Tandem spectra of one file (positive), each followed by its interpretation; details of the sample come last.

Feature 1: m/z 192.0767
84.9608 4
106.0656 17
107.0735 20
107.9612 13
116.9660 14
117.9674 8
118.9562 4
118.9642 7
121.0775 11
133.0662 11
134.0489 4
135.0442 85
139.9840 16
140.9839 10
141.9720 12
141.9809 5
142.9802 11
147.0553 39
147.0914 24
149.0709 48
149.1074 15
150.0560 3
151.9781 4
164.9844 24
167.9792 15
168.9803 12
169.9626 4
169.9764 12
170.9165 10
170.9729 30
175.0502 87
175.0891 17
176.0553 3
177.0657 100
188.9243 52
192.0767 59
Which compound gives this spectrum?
Ion C9H10N3O2+, likely [M+H]+ of C9H9N3O2; structure open. Observed at 1.0 min.

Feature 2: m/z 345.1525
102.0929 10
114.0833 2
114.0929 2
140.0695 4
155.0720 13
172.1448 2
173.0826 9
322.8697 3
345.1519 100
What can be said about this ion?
Best ion formula, uncertain: C14H26NaO8+. Another ion of the same compound would help confirm this. Observed at 1.0 min.

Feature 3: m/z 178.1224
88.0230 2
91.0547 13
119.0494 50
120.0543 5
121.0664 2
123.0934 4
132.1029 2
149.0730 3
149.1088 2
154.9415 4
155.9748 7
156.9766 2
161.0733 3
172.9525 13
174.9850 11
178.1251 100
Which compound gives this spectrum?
Losses from the precursor: C3H9N to 119.0494. Low-mass fragments fit 91.0547 C7H7+. Often a marker: 91.0547 (benzyl or tropylium); isomers are possible. Candidate ion formulas, none certain: C11H16NO+ 0.13. Observed at 1.0 min.

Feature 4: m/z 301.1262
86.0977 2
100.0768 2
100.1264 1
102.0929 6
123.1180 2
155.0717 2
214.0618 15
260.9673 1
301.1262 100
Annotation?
Ion C13H18N4NaO3+, likely [M+Na]+ of C13H18N4O3; structure open. Another ion of the same compound would help confirm this. Observed at 1.0 min.
Assigned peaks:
86.0977: C5H12N+
100.0768: C5H10NO+
123.1180: C9H15+ loss of C4H3N4NaO3
214.0618: C11H8N3O2+ loss of C2H10NNaO
301.1262: C13H18N4NaO3+ precursor

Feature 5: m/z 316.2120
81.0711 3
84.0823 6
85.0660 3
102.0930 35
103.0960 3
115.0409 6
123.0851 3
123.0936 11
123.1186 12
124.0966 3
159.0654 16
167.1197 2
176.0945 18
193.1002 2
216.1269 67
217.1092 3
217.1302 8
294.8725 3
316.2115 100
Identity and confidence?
Composition C16H30NO5+; not identified further. A better scan would help confirm this. Some main peaks are unassigned, so the spectrum may be mixed. Observed at 1.0 min.

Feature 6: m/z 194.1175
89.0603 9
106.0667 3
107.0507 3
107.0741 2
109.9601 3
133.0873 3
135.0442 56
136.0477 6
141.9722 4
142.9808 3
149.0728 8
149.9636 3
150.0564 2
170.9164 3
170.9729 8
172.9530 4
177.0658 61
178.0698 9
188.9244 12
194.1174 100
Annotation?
Composition C11H16NO2+; not identified further. Observed at 1.0 min.

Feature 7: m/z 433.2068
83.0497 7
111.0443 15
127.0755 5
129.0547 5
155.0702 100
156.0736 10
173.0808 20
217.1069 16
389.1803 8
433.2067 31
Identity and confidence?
Tentatively 1,4,7,14,17,20-hexaoxacyclohexacosane-8,13,21,26-tetrone, O=C1CCCCC(=O)OCCOCCOC(=O)CCCCC(=O)OCCOCCO1 (C20H32O10, [M+H]+). Likely class: Carboxylic acids and derivatives. Observed at 1.0 min.
Assigned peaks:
83.0497: C5H7O+
111.0443: C6H7O2+
127.0755: C7H11O2+
129.0547: C6H9O3+
217.1069: C10H17O5+
389.1803: C18H29O9+ loss of C2H4O
433.2067: C20H33O10+ precursor
Possible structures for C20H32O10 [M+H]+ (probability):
1,4,7,14,17,20-hexaoxacyclohexacosane-8,13,21,26-tetrone, O=C1CCCCC(=O)OCCOCCOC(=O)CCCCC(=O)OCCOCCO1 (0.67)
other (0.33)

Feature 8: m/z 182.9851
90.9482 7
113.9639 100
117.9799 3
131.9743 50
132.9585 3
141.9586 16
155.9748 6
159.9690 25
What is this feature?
Likely inorganic or metal-containing ion. Observed at 1.0 min.

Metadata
Organism or sample type: Homo sapiens
Instrument: Q Exactive
Study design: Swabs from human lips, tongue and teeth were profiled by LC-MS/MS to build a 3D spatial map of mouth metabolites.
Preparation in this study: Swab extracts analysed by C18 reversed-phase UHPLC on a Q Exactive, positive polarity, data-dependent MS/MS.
Material: mouth swab
Method: C18 RP-UHPLC, Q Exactive, positive mode
Dataset: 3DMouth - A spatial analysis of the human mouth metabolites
Keywords: Human, Swab, Mouth, Teeth
MassIVE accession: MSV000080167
